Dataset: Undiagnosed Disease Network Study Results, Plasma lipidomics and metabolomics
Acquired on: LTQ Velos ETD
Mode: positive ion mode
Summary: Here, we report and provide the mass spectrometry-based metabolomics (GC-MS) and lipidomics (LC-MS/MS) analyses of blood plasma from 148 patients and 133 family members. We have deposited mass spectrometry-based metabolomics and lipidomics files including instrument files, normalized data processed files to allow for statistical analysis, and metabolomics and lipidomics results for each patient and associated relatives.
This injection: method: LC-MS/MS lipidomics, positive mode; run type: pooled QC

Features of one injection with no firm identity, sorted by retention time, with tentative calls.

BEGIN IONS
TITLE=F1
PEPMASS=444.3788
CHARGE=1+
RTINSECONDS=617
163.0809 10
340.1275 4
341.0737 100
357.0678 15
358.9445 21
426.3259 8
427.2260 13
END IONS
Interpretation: Reads as siloxane background ion. This scan alone may not settle the call.

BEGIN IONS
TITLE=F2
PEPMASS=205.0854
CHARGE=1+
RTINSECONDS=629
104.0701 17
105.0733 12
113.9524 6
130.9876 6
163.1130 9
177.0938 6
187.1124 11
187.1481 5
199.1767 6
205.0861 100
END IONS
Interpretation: Tentative composition C12H13O3+. This scan alone may not settle the call.

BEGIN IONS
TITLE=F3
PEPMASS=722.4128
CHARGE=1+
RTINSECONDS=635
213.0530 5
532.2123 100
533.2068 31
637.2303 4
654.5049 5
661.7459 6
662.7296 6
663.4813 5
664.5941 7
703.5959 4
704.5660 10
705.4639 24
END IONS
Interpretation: Tentative composition C42H57N3NaO6+. This scan alone may not settle the call. Much of the strong signal is not assigned to this ion.

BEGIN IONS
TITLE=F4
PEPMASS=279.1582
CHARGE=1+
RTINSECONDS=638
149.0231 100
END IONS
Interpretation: Tentatively Dibutyl phthalate, CCCCOC(=O)c1ccccc1C(=O)OCCCC or a related isomer (C16H22O4, [M+H]+).
Ranked candidates for C16H22O4 [M+H]+: Dibutyl phthalate, CCCCOC(=O)c1ccccc1C(=O)OCCCC 52%; Diisobutyl phthalate, CC(C)COC(=O)c1ccccc1C(=O)OCC(C)C 7%; MEHP, CCCCC(CC)COC(=O)c1ccccc1C(=O)O 5%; not listed 36%
Fragment ions: 149.0231 = C8H5O3+ (loss of C8H18O)

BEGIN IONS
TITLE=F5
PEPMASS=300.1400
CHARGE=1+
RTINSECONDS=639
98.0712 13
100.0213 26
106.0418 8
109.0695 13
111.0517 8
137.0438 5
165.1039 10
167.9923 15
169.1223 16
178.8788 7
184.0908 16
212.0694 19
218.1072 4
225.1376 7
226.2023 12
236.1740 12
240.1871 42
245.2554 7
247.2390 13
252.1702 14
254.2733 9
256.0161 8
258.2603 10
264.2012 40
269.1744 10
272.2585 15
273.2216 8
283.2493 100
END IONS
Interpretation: Low-mass fragments fit 169.1223 C10H17O2+, 98.0712 C4H8N3+.

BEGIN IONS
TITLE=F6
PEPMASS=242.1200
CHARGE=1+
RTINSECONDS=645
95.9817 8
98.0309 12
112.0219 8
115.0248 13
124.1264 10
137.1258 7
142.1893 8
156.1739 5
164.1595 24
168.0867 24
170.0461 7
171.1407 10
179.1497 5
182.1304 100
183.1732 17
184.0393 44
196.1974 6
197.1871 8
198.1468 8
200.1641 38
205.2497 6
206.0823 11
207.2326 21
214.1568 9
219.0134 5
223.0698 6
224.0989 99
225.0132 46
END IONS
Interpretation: Tentative composition C12H20NO2S+. This scan alone may not settle the call. Much of the strong signal is not assigned to this ion.

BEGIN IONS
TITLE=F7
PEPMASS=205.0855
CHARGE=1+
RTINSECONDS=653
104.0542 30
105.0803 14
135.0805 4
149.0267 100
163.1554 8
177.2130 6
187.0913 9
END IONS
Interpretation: Tentative composition C12H13O3+. This scan alone may not settle the call. Much of the strong signal is not assigned to this ion.

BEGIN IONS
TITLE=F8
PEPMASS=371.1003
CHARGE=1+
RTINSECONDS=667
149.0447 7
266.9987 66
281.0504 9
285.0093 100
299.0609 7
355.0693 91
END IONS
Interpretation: Reads as siloxane background ion. This scan alone may not settle the call.

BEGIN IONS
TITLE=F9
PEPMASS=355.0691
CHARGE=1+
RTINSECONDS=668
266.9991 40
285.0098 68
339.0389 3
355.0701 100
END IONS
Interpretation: Reads as siloxane background ion.

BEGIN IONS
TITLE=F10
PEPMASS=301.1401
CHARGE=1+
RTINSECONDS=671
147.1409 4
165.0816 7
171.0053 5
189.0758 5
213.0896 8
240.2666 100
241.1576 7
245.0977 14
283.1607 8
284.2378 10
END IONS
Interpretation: The ion is C16H22NaO4+. This ion alone may not settle the call.

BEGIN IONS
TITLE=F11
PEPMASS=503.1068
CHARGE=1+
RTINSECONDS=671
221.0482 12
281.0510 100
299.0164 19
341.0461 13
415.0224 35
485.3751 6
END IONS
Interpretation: Tentative composition C19H22Cl2N8NaO3+. This scan alone may not settle the call.

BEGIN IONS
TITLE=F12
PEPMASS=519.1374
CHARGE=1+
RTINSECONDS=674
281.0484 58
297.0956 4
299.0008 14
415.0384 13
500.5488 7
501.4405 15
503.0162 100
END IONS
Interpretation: Reads as siloxane background ion. This scan alone may not settle the call.

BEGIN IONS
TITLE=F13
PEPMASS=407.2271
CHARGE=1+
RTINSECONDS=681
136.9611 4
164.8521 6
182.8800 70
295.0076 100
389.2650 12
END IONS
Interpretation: Tentative composition C20H39O4S2+. This scan alone may not settle the call. Much of the strong signal is not assigned to this ion.

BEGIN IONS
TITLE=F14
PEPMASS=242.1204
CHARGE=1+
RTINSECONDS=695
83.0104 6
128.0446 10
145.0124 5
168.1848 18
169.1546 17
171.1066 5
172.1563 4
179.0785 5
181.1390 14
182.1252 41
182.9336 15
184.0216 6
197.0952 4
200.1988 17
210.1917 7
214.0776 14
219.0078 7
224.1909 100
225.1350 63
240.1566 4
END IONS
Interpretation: Tentative composition C12H20NO2S+. This scan alone may not settle the call. Much of the strong signal is not assigned to this ion.

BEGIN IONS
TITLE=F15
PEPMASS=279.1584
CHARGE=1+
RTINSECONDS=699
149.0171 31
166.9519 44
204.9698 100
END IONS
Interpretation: The ion is C16H23O4+. This scan alone may not settle the call. Much of the strong signal is not assigned to this ion.
